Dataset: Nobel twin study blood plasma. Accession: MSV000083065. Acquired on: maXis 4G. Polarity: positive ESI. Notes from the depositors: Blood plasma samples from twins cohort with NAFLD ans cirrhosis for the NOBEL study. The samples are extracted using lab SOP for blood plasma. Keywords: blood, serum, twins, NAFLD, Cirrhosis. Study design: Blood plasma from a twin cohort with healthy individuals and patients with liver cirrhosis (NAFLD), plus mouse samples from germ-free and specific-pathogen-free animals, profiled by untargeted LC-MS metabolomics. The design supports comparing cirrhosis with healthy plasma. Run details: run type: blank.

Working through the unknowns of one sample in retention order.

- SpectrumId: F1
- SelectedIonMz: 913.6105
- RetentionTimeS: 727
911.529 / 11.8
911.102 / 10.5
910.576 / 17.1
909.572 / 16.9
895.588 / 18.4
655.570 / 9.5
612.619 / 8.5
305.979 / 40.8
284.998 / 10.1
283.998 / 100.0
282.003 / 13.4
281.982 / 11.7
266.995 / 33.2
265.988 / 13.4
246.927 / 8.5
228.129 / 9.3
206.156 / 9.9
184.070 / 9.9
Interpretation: No confident formula. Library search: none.

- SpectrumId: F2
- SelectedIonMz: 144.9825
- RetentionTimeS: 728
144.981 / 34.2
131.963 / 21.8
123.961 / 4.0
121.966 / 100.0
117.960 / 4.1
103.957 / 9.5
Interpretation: Reads as inorganic or metal-containing ion.

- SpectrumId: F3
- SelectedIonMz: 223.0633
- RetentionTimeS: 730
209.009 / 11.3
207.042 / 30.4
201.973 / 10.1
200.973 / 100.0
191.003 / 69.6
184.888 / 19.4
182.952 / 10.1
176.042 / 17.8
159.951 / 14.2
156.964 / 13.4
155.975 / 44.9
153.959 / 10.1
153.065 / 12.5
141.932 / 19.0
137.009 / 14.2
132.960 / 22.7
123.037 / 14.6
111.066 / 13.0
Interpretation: Fragments with one fitting formula: 111.066 C4H7N4+. No confident formula. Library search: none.
